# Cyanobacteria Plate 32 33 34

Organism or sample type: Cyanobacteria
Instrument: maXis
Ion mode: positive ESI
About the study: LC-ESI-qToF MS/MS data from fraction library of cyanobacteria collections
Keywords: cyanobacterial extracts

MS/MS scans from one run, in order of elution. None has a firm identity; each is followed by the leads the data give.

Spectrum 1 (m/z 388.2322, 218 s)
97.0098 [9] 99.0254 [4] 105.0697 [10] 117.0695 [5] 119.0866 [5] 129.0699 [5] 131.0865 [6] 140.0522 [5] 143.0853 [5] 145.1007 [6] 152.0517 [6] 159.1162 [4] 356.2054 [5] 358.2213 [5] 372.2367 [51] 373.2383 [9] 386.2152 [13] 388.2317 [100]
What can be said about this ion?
Low-mass fragments fit 159.1162 C12H15+, 145.1007 C11H13+, 143.0853 C11H11+, 131.0865 C10H11+, 129.0699 C10H9+, 117.0695 C9H9+, 105.0697 C8H9+. Tentative formulas, best first: C23H34NO2S+ (score 0.32, explains 90%). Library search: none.

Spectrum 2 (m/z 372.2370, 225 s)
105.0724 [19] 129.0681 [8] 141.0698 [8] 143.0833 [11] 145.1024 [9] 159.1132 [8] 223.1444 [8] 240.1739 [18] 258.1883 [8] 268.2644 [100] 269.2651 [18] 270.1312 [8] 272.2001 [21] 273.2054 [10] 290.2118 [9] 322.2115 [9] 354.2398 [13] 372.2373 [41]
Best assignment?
Low-mass fragments fit 141.0698 C11H9+. Tentative formulas, best first: C19H34NO6+ (score 0.14, explains 47%). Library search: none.

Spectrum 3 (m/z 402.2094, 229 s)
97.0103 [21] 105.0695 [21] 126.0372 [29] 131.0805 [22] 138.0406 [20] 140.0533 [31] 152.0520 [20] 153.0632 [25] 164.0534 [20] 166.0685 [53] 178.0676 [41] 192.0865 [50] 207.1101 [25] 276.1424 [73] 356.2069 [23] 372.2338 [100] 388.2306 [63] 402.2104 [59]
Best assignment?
Low-mass fragments fit 131.0805 C5H11N2O2+, 105.0695 C8H9+. Formula: undetermined. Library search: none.

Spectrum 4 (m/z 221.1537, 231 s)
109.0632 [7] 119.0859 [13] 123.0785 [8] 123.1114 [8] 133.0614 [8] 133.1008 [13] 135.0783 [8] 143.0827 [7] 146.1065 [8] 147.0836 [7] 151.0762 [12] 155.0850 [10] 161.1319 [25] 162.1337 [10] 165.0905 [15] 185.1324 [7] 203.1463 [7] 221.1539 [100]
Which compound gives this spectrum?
The ion is C14H21O2+. This scan alone may not settle the call.

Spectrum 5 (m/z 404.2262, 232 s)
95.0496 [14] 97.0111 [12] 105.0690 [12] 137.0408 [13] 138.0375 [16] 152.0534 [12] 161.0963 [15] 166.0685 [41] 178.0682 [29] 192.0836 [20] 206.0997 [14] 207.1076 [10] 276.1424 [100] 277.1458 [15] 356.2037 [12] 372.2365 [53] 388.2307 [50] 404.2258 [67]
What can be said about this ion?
Tentative formulas, best first: C23H34NO3S+ (score 0.60, explains 92%). The first would be C23H33NO3S as [M+H]+. Under C23H34NO3S+: fragment formulas: 356.2037 C22H30NOS+, 276.1424 C16H22NOS+, 206.0997 C12H16NS+, 192.0836 C11H14NS+, 161.0963 C11H13O+, 138.0375 C7H8NS+, 137.0408 C8H9S+, 105.0690 C8H9+, 97.0111 C5H5S+, 95.0496 C6H7O+. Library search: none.

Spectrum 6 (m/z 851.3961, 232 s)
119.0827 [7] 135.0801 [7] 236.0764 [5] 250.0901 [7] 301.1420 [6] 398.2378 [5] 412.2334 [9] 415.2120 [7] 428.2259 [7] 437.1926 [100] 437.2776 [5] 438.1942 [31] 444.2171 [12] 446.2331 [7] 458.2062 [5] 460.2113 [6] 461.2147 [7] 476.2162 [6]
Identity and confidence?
Best ion formula, uncertain: C48H60NaO12+. This scan alone may not settle the call. Estimated probability 0.72.
Fragment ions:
  m/z 415.2120 C24H31O6+
  m/z 135.0801 C9H11O+

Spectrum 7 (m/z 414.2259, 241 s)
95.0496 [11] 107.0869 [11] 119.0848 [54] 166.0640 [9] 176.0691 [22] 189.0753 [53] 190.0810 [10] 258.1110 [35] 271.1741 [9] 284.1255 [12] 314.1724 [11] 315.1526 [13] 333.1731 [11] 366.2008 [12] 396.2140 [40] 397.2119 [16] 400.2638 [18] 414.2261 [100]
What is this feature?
Neutral losses: H2O to 396.2140. Low-mass fragments fit 119.0848 C9H11+, 95.0496 C6H7O+. Formula: undetermined. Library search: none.

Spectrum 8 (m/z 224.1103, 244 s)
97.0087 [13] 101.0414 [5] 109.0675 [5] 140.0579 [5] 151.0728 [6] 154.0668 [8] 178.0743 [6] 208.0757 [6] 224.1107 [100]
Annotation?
Best ion formula, uncertain: C12H18NOS+.

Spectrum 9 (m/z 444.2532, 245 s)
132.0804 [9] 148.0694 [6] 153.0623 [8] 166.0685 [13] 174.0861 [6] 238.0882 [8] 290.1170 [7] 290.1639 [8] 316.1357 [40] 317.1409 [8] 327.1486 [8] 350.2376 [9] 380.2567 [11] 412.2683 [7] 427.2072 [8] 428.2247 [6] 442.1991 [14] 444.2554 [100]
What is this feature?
Low-mass fragments fit 174.0861 C6H12N3O3+, 132.0804 C9H10N+. Formula: undetermined. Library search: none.

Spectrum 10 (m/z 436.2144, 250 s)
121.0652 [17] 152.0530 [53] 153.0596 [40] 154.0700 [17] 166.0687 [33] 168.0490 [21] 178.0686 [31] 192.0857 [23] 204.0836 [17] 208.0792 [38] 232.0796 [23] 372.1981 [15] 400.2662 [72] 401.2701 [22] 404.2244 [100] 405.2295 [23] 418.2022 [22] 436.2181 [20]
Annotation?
Neutral losses: H2O to 418.2022, CH2O2 + H2O to 372.1981. Low-mass fragments fit 121.0652 C8H9O+. Formula: undetermined. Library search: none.

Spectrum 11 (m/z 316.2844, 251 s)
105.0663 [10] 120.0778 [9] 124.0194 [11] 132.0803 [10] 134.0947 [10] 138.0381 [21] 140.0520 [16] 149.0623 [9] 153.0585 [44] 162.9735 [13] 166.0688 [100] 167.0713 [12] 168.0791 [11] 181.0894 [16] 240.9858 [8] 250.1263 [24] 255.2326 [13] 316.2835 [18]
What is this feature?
Formula: undetermined. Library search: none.

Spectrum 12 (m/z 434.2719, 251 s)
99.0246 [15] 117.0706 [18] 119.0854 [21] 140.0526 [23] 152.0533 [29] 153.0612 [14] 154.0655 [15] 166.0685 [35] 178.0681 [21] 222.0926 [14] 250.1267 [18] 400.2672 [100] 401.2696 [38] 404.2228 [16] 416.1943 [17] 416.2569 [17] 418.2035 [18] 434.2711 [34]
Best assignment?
Low-mass fragments fit 119.0854 C9H11+, 117.0706 C9H9+. Formula: undetermined. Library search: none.

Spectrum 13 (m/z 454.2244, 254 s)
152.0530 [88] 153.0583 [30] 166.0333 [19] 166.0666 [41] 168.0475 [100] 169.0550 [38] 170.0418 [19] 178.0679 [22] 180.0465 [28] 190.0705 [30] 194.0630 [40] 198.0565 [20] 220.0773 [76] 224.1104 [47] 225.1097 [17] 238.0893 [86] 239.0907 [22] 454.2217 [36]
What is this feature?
Formula: undetermined. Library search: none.

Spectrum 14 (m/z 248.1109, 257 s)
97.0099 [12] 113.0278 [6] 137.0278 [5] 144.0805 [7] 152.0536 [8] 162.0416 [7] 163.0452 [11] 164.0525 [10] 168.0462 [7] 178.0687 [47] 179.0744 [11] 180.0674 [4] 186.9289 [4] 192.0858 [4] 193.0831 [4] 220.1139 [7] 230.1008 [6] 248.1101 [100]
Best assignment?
Best ion formula, uncertain: C14H18NOS+. Estimated probability 0.84.
Fragment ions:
  m/z 248.1101 C14H18NOS+ precursor
  m/z 230.1008 C14H16NS+ loss of H2O
  m/z 220.1139 C13H18NS+ loss of CO
  m/z 164.0525 C9H10NS+ loss of C5H8O
  m/z 163.0452 C9H9NS+•
  m/z 144.0805 C10H10N+
  m/z 97.0099 C5H5S+

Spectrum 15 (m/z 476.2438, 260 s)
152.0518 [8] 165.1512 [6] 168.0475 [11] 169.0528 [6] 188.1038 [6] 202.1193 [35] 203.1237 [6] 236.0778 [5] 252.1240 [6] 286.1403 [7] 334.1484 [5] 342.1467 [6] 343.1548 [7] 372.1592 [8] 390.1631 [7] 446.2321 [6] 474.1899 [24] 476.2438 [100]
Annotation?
Neutral losses: CH2O to 446.2321. Formula: undetermined. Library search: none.
